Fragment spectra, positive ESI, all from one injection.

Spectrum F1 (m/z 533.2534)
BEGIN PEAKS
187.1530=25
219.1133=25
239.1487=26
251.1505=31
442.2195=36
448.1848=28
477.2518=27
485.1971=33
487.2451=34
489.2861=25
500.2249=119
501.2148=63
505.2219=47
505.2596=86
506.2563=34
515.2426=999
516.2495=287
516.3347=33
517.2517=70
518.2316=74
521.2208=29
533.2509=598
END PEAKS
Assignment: Tentative composition C33H33N4O3+. Eluted at 7.6 min.
Assigned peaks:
- 505.2219 = C31H29N4O3+ (C2H4 lost)
- 505.2596 = C32H33N4O2+ (CO lost)
- 515.2426 = C33H31N4O2+ (H2O lost)
- 533.2509 = C33H33N4O3+ precursor

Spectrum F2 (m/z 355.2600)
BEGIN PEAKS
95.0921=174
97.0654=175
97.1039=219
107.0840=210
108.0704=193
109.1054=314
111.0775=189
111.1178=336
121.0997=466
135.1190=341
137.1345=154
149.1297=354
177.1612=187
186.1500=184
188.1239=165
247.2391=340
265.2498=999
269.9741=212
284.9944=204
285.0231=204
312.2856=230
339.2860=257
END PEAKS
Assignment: Low-mass fragments fit 111.1178 C8H15+. No confident formula. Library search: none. Eluted at 7.8 min.

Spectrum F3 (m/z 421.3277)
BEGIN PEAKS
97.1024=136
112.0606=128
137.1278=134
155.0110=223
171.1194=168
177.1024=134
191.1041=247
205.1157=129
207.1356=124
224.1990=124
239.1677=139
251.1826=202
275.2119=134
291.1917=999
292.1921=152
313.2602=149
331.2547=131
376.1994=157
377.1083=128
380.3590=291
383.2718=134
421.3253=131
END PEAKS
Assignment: Low-mass fragments fit 97.1024 C7H13+. No confident formula. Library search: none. Eluted at 7.9 min.

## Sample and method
Sample origin: Oculina patagonica
MS platform: maXis
Material: coral tissue
Setting: 28 °C
Method: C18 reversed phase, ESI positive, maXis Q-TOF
Treatment: coral with the two vibrios in the same membrane
Project: Metabolomes from O. patagonica - V. mediterranei - V. coralliilyticus co-cultures
Tags: Coral, vibrio, Coral bleaching
